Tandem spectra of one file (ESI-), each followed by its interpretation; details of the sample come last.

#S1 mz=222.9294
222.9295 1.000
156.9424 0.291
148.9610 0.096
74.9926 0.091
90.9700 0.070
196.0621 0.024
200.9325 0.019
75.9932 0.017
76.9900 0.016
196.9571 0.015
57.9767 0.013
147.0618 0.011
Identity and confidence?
Likely inorganic or metal-containing ion. It comes off at 19.8 min. CE 35.

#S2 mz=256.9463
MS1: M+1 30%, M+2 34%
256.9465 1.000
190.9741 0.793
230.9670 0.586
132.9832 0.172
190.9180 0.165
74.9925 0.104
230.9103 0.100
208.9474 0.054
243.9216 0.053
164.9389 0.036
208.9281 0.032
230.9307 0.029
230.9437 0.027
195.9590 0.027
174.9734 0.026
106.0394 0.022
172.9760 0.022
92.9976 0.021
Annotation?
Likely inorganic or metal-containing ion. It comes off at 19.9 min. CE 35.

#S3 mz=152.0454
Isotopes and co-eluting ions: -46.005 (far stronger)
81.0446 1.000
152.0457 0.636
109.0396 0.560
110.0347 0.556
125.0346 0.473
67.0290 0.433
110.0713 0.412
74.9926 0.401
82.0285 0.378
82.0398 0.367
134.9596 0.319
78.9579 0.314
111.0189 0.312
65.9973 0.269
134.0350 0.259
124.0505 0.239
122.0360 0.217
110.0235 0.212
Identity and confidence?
Mass differences fit H2O to 134.0350, HCN to 125.0346, C2H2O to 110.0347, HNCO to 109.0396. Low-mass fragments fit 122.0360 C5H4N3O-. It comes off at 19.9 min. CE 35.

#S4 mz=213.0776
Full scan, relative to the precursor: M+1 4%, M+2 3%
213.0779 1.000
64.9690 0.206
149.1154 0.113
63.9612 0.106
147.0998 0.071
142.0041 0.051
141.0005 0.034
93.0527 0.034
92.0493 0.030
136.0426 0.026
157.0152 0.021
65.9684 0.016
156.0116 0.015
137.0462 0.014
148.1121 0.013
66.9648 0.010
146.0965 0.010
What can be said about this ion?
Mass differences fit C4H8 to 157.0152. Low-mass fragments fit 157.0152 C6H5O5-. It comes off at 20.0 min. CE 35.

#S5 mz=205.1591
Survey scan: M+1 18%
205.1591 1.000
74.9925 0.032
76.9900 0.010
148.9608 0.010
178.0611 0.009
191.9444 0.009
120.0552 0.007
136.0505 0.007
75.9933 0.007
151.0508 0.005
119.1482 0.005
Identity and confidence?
Best ion formula, uncertain: C14H21O-. This scan alone may not settle the call. It comes off at 20.0 min. CE 35.

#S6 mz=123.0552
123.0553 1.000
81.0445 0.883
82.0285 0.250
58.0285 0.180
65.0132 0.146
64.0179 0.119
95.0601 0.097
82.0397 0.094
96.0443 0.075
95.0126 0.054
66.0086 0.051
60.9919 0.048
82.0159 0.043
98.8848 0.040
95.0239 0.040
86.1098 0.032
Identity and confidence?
Mass differences fit CO to 95.0601, C2H2O to 81.0445. It comes off at 20.1 min. CE 35.

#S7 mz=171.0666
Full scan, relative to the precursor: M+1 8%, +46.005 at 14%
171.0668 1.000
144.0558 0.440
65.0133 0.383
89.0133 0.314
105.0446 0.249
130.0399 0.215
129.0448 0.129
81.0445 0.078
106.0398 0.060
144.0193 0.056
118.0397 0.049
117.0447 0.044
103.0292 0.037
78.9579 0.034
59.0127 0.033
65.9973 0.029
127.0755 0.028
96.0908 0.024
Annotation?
Best ion formula, uncertain: C9H7N4-. This spectrum alone may not be enough to confirm it. It comes off at 20.1 min. CE 35.

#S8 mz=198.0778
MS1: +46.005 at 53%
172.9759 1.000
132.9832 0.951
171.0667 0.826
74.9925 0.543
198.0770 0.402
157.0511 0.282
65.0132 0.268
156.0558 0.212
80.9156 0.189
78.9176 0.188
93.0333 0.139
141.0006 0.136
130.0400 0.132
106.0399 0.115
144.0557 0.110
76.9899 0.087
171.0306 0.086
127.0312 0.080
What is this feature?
Mass differences fit HCN to 171.0667. Low-mass fragments fit 157.0511 C7H9O4-. It comes off at 20.1 min. CE 35.

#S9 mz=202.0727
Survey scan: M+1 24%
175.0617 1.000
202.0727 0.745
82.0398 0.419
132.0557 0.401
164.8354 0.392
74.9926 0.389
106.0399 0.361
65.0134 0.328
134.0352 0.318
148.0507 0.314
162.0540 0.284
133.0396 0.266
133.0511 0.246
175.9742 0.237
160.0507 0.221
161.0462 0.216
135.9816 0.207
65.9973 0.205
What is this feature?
Ion formula C9H8N5O-; adduct and structure open. This scan alone may not settle the call. It comes off at 20.1 min. CE 35.

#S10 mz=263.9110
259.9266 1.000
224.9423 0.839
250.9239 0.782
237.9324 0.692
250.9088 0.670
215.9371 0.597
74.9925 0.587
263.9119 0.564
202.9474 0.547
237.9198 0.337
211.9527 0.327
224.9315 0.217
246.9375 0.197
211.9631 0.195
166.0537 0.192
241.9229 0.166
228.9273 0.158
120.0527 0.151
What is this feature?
Likely inorganic or metal-containing ion. It comes off at 20.2 min. CE 35.

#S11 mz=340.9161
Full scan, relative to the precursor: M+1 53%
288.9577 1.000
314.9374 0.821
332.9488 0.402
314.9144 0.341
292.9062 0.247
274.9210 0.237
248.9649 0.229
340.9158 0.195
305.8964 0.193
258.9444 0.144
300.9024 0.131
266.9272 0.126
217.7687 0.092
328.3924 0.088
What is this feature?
Likely inorganic or metal-containing ion. It comes off at 20.2 min. CE 35.

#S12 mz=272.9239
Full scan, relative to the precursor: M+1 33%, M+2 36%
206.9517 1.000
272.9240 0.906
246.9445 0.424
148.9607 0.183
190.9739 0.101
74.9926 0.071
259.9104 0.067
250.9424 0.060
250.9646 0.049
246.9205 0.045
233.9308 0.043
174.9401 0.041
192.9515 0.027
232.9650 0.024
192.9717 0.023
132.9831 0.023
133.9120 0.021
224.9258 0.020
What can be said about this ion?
Likely inorganic or metal-containing ion. It comes off at 20.3 min. CE 35.

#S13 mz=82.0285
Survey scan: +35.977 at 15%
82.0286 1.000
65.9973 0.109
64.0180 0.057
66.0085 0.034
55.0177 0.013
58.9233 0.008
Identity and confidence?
Mass differences fit H2O to 64.0180, HCN to 55.0177. It comes off at 20.3 min. CE 35.

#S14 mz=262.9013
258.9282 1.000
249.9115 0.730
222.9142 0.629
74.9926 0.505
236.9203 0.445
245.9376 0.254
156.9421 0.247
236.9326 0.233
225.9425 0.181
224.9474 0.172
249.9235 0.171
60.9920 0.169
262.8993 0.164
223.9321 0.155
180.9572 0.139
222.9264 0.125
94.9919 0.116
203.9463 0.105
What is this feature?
Likely inorganic or metal-containing ion. It comes off at 20.3 min. CE 35.

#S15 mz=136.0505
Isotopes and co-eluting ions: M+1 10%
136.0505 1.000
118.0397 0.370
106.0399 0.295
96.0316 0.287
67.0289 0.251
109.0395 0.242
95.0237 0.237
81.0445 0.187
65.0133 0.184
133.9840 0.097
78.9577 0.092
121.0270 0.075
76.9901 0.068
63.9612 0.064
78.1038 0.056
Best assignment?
Mass differences fit H2O to 118.0397, HCN to 109.0395, CH2O to 106.0399. It comes off at 20.3 min. CE 35.

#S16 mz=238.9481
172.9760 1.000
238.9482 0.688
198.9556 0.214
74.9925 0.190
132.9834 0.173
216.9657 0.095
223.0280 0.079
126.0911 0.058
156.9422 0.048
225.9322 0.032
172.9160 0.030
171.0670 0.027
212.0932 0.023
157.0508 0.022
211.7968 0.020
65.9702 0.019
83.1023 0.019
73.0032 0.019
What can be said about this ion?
Likely inorganic or metal-containing ion. It comes off at 20.4 min. CE 35.

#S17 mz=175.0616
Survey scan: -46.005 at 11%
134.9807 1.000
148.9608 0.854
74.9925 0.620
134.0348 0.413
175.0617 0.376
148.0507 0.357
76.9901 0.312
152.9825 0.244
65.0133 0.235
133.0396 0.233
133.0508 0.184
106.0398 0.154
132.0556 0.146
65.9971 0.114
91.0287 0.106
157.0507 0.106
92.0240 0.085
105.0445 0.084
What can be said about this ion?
Best ion formula, uncertain: C7H11O5-. Much of the strong signal is not assigned to this ion. It comes off at 20.4 min. CE 35.

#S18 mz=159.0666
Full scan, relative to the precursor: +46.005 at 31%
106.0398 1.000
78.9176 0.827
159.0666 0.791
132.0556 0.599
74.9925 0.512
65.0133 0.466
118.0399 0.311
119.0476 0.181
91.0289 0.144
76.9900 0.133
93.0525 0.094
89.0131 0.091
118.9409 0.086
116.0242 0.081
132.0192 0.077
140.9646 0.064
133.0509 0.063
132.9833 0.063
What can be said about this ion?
Best ion formula, uncertain: C8H7N4-. This spectrum alone may not be enough to confirm it. It comes off at 20.4 min. CE 35.

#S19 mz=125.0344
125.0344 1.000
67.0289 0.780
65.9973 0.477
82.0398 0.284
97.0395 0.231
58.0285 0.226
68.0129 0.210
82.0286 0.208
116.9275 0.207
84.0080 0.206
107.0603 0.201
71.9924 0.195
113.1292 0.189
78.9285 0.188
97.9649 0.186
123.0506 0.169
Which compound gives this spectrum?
Mass differences fit CO to 97.0395, HNCO to 82.0286. It comes off at 20.4 min. CE 35.

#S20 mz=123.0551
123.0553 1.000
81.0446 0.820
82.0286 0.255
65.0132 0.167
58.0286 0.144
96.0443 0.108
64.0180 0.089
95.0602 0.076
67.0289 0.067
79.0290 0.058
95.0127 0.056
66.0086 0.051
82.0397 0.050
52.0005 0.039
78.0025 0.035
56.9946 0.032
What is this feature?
Mass differences fit HCN to 96.0443, C2H2O to 81.0446. It comes off at 20.4 min. CE 35.

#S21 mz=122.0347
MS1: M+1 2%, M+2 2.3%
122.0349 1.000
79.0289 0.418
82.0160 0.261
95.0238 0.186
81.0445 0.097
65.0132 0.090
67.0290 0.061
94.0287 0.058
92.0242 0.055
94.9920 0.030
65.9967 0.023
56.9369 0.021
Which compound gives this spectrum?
Mass differences fit HCN to 95.0238, CH2O to 92.0242, HNCO to 79.0289. It comes off at 20.5 min. CE 35.

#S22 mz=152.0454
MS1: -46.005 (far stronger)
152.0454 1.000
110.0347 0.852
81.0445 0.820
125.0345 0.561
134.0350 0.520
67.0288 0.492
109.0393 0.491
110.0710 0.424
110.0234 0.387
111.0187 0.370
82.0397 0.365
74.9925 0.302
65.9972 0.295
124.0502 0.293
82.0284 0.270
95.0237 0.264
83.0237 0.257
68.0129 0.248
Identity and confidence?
Mass differences fit H2O to 134.0350, HCN to 125.0345, C2H2O to 110.0347, HNCO to 109.0393. It comes off at 20.5 min. CE 35.

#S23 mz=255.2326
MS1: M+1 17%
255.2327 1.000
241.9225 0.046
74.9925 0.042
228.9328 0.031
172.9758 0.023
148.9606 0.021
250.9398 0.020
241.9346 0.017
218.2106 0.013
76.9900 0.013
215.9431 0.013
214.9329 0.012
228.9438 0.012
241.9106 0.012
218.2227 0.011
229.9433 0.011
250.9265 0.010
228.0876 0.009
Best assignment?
Best ion formula, uncertain: C16H31O2-. It comes off at 20.5 min. CE 35.

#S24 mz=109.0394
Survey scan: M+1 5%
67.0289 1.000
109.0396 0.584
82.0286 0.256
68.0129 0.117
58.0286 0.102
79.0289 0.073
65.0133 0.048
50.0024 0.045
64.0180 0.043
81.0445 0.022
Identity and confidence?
Mass differences fit HCN to 82.0286, C2H2O to 67.0289. It comes off at 20.5 min. CE 35.

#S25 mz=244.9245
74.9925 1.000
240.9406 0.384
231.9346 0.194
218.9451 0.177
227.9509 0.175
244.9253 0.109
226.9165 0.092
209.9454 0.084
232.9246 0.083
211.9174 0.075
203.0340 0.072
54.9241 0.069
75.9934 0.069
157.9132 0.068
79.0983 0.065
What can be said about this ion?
Likely inorganic or metal-containing ion. It comes off at 20.6 min. CE 35.

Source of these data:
MS platform: Q Exactive
Method: HILIC negative mode DDA
Treatment: 13C7,15N-labelled homarine
Setting: Puget Sound seawater, 8 m depth, summer
Dose: 90 nM
Latitude and longitude as deposited: 48.15 N, 123.01 W
Time: 48 hours
Material: marine particulate matter on filter
Study: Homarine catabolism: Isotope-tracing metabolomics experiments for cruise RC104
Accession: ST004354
